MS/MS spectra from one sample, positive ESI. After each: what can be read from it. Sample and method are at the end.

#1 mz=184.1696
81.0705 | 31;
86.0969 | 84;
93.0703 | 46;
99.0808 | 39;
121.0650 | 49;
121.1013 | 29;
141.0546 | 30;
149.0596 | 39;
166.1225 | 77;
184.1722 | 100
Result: By mass alone: 99.0808 C6H11O+, 86.0969 C5H12N+, 81.0705 C6H9+. Often a marker: 86.0969 (leucine or isoleucine immonium); isomers are possible. Retention time: 112 s.

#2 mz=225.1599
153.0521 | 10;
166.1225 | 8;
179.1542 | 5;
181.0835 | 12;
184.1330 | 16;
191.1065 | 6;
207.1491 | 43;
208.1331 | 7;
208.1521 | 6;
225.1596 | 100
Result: Composition C12H21N2O2+; not identified further. A better scan would help confirm this. Confidence 0.98. Retention time: 122 s.
Fragment ions: 166.1225: C10H16NO+ (loss of C2H5NO) | 179.1542: C11H19N2+ (loss of CH2O2) | 184.1330: C10H18NO2+ (loss of C2H3N) | 207.1491: C12H19N2O+ (loss of H2O) | 208.1331: C12H18NO2+ (loss of NH3) | 225.1596: C12H21N2O2+ precursor

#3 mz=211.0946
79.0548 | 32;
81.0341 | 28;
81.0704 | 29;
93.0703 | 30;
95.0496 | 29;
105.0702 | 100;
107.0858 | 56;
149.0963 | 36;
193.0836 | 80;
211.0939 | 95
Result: Ion formula probably C9H16NaO4+. This ion alone may not settle the call. Confidence 0.80. Retention time: 117 s.
Fragment ions: 79.0548: C6H7+ | 81.0341: C5H5O+ | 81.0704: C6H9+ | 93.0703: C7H9+ | 95.0496: C6H7O+ | 105.0702: C8H9+ | 107.0858: C8H11+ | 193.0836: C9H14NaO3+ (loss of H2O) | 211.0939: C9H16NaO4+ precursor

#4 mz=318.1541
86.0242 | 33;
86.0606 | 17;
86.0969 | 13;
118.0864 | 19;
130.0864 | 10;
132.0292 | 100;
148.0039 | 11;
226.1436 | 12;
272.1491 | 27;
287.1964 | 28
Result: Ion C14H24NO7+, likely [M+H]+ of C14H23NO7; structure open. Class: Carboxylic acids and derivatives. Confidence 0.80. Retention time: 113 s.
Fragment ions: 86.0242: C3H4NO2+ | 86.0606: C4H8NO+ | 86.0969: C5H12N+ | 118.0864: C5H12NO2+ | 130.0864: C6H12NO2+ | 132.0292: C4H6NO4+ | 226.1436: C12H20NO3+ (loss of C2H4O4) | 272.1491: C13H22NO5+ (loss of CH2O2)

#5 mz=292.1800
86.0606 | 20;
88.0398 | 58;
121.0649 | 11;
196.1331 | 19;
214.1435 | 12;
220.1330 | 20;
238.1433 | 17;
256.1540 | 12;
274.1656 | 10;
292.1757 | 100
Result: By mass alone: 88.0398 C3H6NO2+, 86.0606 C4H8NO+. Retention time: 103 s.

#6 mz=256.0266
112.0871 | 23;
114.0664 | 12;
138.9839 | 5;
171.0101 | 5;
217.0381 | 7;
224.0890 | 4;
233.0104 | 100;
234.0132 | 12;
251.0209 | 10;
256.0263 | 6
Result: Reads as iron adduct ion (FeC9H14NO4+). Confidence 0.76. Retention time: 102 s.

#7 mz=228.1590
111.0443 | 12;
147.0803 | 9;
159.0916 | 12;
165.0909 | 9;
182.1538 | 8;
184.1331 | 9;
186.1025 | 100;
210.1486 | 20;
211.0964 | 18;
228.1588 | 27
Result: Ion formula probably C12H22NO3+. Some main peaks are unassigned, so the spectrum may be mixed. Retention time: 105 s.

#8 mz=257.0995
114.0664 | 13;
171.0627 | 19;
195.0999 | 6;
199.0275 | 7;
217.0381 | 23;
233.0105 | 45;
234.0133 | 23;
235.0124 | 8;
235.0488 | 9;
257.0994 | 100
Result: By mass alone: 114.0664 C4H8N3O+. Retention time: 102 s.

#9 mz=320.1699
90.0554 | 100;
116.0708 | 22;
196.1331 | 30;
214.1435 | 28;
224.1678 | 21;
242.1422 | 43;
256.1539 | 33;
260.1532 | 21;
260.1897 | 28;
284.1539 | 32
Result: Losses from the precursor: CH2O2 + H2O to 256.1539. By mass alone: 116.0708 C5H10NO2+, 90.0554 C3H8NO2+. Retention time: 119 s.

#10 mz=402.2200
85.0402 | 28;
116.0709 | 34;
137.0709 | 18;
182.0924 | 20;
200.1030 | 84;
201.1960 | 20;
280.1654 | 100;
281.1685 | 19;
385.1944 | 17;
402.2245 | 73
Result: Losses from the precursor: NH3 to 385.1944. By mass alone: 116.0709 C5H10NO2+, 85.0402 C3H5N2O+. Retention time: 113 s.

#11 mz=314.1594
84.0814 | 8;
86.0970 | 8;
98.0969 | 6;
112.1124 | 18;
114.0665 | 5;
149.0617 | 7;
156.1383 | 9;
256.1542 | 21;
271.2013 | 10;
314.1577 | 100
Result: By mass alone: 114.0665 C4H8N3O+, 112.1124 C7H14N+, 98.0969 C6H12N+, 86.0970 C5H12N+, 84.0814 C5H10N+. Often a marker: 86.0970 (leucine or isoleucine immonium), 84.0814 (lysine or pipecolate immonium); isomers are possible. Retention time: 115 s.

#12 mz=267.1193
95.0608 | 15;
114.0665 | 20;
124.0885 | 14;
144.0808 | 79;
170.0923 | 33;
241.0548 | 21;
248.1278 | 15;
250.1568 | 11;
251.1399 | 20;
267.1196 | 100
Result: By mass alone: 170.0923 C7H12N3O2+, 114.0665 C4H8N3O+. Retention time: 107 s.

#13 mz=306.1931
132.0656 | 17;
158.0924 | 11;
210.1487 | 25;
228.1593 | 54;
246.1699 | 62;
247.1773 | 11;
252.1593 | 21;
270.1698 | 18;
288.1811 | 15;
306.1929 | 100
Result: By mass alone: 158.0924 C6H12N3O2+, 132.0656 C5H10NO3+. Retention time: 111 s.

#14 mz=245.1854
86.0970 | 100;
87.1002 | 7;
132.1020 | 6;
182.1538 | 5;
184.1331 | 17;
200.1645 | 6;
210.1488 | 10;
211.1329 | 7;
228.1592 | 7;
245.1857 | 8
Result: [M+H]+ of C12H24N2O3; probably Leucylleucine, CC(C)CC(N)C(=O)NC(CC(C)C)C(=O)O or a near isomer. Class: Carboxylic acids and derivatives. Confidence 0.81. Retention time: 114 s.
Fragment ions: 86.0970: C5H12N+ | 132.1020: C6H14NO2+ | 182.1538: C11H20NO+ (loss of CH5NO2) | 184.1331: C10H18NO2+ (loss of C2H7NO) | 200.1645: C11H22NO2+ (loss of CH3NO) | 210.1488: C12H20NO2+ (loss of H2O + NH3) | 228.1592: C12H22NO3+ (loss of NH3) | 245.1857: C12H25N2O3+ precursor
Possible structures for C12H24N2O3 [M+H]+ (probability): Leucylleucine, CC(C)CC(N)C(=O)NC(CC(C)C)C(=O)O: 0.17 | H-Leu-Ile-OH, CCC(C)C(NC(=O)C(N)CC(C)C)C(=O)O: 0.12 | Isoleucylisoleucine, CCC(C)C(N)C(=O)NC(C(=O)O)C(C)CC: 0.04 | H-Ile-Leu-OH, CCC(C)C(N)C(=O)NC(CC(C)C)C(=O)O: 0.03 | 2-(6-aminohexanoylamino)-4-methylpentanoic acid, CC(C)CC(NC(=O)CCCCCN)C(=O)O: 0.03 | not listed: 0.61

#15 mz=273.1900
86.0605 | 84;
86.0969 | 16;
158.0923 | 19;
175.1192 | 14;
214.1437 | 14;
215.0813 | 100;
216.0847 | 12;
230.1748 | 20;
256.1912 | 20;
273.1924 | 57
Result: By mass alone: 86.0969 C5H12N+. Often a marker: 86.0969 (leucine or isoleucine immonium); isomers are possible. Retention time: 103 s.

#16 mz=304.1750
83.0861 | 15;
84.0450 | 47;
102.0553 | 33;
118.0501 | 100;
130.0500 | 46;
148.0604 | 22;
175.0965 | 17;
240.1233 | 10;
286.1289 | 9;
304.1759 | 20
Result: Ion C14H26NO6+, likely [M+H]+ of C14H25NO6; structure open. Confidence 0.84. Retention time: 115 s.
Fragment ions: 83.0861: C6H11+ | 84.0450: C4H6NO+ | 102.0553: C4H8NO2+ | 118.0501: C4H8NO3+ | 130.0500: C5H8NO3+ | 148.0604: C5H10NO4+ | 175.0965: C8H15O4+ | 240.1233: C12H18NO4+ (loss of C2H8O2) | 304.1759: C14H26NO6+ precursor

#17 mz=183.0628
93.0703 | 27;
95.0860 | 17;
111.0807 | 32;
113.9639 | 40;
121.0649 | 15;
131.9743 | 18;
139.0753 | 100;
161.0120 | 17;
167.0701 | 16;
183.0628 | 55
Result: By mass alone: 111.0807 C7H11O+. Retention time: 101 s.

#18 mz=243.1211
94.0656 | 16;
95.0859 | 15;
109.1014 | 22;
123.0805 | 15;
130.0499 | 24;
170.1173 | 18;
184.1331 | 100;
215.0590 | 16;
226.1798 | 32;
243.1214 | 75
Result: By mass alone: 123.0805 C8H11O+, 109.1014 C8H13+, 95.0859 C7H11+, 94.0656 C6H8N+. Retention time: 121 s.

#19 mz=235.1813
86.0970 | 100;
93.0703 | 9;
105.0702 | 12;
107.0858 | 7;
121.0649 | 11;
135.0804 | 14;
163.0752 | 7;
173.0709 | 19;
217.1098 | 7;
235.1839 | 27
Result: Ion C14H23N2O+, likely [M+H]+ of C14H22N2O; structure open. A better scan would help confirm this. Confidence 0.79. Retention time: 115 s.
Fragment ions: 86.0970: C5H12N+ | 93.0703: C7H9+ | 105.0702: C8H9+ | 107.0858: C8H11+ | 121.0649: C8H9O+ | 135.0804: C9H11O+

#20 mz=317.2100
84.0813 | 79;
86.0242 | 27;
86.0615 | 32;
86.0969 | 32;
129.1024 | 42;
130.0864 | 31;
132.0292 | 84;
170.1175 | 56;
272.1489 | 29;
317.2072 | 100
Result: Ion formula probably C15H29N2O5+. Confidence 0.70. Retention time: 110 s.
Fragment ions: 84.0813: C5H10N+ | 86.0242: C3H4NO2+ | 86.0969: C5H12N+ | 129.1024: C6H13N2O+ | 130.0864: C6H12NO2+ | 132.0292: C4H6NO4+ | 170.1175: C9H16NO2+ | 272.1489: C13H22NO5+ (loss of C2H7N) | 317.2072: C15H29N2O5+ precursor

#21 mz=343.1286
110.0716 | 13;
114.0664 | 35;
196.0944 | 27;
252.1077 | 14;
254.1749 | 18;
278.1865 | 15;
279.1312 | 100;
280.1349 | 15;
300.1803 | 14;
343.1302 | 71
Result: By mass alone: 114.0664 C4H8N3O+, 110.0716 C5H8N3+. Retention time: 123 s.

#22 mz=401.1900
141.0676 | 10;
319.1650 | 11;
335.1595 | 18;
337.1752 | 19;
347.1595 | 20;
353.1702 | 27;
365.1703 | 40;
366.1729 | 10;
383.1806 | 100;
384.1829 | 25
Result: Losses from the precursor: H2O to 383.1806, 2 H2O to 365.1703, 3 H2O to 347.1595, CH2O2 + H2O to 337.1752. Ranked ion formulas (unconfirmed): C16H30N2NaO8+, score 0.11. Retention time: 118 s.

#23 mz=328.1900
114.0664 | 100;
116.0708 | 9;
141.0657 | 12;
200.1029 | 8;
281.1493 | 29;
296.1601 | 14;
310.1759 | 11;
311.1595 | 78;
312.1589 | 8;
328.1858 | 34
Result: By mass alone: 116.0708 C5H10NO2+, 114.0664 C4H8N3O+. Retention time: 109 s.

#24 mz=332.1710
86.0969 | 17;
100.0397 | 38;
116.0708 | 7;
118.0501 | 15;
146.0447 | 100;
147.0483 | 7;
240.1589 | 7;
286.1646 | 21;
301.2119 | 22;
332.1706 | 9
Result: Ion C15H26NO7+, likely [M+H]+ of C15H25NO7; structure open. Class: Carboxylic acids and derivatives. Confidence 0.76. Retention time: 124 s.
Fragment ions: 86.0969: C5H12N+ | 100.0397: C4H6NO2+ | 116.0708: C5H10NO2+ | 118.0501: C4H8NO3+ | 146.0447: C5H8NO4+ | 240.1589: C13H22NO3+ (loss of C2H4O4) | 286.1646: C14H24NO5+ (loss of CH2O2) | 332.1706: C15H26NO7+ precursor

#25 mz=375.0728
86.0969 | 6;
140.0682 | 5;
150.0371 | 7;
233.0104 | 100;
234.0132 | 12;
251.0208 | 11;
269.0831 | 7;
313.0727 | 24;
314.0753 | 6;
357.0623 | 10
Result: Losses from the precursor: H2O to 357.0623. By mass alone: 86.0969 C5H12N+. Retention time: 104 s.

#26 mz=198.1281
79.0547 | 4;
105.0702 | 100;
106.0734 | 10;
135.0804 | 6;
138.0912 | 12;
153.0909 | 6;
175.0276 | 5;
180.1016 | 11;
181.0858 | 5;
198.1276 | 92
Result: Ion C14H16N+, likely [M]+ of C14H16N; structure open. Confidence 0.82. Retention time: 122 s.
Fragment ions: 105.0702: C8H9+ (loss of C6H7N) | 198.1276: C14H16N+ precursor
Possible structures for C14H16N [M]+ (probability): 4-methyl-1-[(3-methylphenyl)methyl]pyridin-1-ium, Cc1cc[n+](Cc2cccc(C)c2)cc1: 0.07 | 3-methyl-1-[(3-methylphenyl)methyl]pyridin-1-ium, Cc1cccc(C[n+]2cccc(C)c2)c1: 0.05 | not listed: 0.88

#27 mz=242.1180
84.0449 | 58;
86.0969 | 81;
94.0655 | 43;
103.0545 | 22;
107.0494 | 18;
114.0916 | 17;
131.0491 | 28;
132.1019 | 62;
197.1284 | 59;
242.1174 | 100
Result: Ion formula probably C15H16NO2+. Retention time: 117 s.

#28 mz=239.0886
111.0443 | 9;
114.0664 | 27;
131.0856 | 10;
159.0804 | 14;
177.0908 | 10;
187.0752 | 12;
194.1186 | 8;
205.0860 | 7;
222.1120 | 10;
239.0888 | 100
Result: By mass alone: 114.0664 C4H8N3O+, 111.0443 C6H7O2+. Retention time: 112 s.

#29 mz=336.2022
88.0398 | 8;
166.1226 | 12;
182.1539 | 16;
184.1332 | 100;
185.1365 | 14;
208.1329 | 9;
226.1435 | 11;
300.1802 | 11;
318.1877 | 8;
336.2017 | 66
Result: Ranked ion formulas (unconfirmed): C15H30NO7+, score 0.88. The first would be C15H29NO7 as [M+H]+. Assuming C15H30NO7+: main product ions: 300.1802 C15H26NO5+, 226.1435 C12H20NO3+, 208.1329 C12H18NO2+, 184.1332 C10H18NO2+, 182.1539 C11H20NO+, 166.1226 C10H16NO+, 88.0398 C3H6NO2+. Retention time: 110 s.

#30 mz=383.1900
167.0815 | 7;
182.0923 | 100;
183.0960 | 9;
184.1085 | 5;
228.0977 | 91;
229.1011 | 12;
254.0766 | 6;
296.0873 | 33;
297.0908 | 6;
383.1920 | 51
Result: Unknown. Retention time: 106 s.

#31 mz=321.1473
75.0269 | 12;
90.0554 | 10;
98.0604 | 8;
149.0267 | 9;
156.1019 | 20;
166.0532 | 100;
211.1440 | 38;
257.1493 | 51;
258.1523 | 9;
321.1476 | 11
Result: Ranked ion formulas (unconfirmed): C13H25N2O5S+, score 0.79. The first would be C13H24N2O5S as [M+H]+. Assuming C13H25N2O5S+: fragment formulas: 257.1493 C12H21N2O4+, 211.1440 C11H19N2O2+, 166.0532 C5H12NO3S+, 156.1019 C8H14NO2+, 149.0267 C5H9O3S+, 98.0604 C5H8NO+, 90.0554 C3H8NO2+, 75.0269 C3H7S+. Retention time: 123 s.

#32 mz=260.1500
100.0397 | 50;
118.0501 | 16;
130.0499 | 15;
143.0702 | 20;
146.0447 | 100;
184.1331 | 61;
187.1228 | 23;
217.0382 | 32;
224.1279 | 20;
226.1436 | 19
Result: Ion formula probably C12H22NO5+. Confidence 0.75. Retention time: 103 s.
Fragment ions: 100.0397: C4H6NO2+ | 118.0501: C4H8NO3+ | 130.0499: C5H8NO3+ | 143.0702: C7H11O3+ | 146.0447: C5H8NO4+ | 184.1331: C10H18NO2+ (loss of C2H4O3) | 224.1279: C12H18NO3+ (loss of 2 H2O)

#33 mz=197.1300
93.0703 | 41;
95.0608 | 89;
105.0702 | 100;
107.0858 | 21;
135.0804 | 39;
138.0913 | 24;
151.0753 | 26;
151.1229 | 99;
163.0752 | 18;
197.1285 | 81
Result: By mass alone: 151.1229 C9H15N2+, 135.0804 C9H11O+, 107.0858 C8H11+, 105.0702 C8H9+, 95.0608 C5H7N2+, 93.0703 C7H9+. Retention time: 116 s.

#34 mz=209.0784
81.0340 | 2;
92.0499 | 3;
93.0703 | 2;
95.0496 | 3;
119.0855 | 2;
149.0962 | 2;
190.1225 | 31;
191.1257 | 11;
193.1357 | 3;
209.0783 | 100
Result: Ion formula probably C9H14NaO4+. A better scan would help confirm this. Retention time: 111 s.

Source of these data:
Species named by the depositors: Homo sapiens
Acquired on: Q Exactive
Preparation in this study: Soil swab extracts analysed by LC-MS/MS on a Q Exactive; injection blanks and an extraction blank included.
This injection: material: soil beneath corpse left hip; time: 18 days since placement; health: post rupture; setting: pine forest; treatment: corpse decomposition
Data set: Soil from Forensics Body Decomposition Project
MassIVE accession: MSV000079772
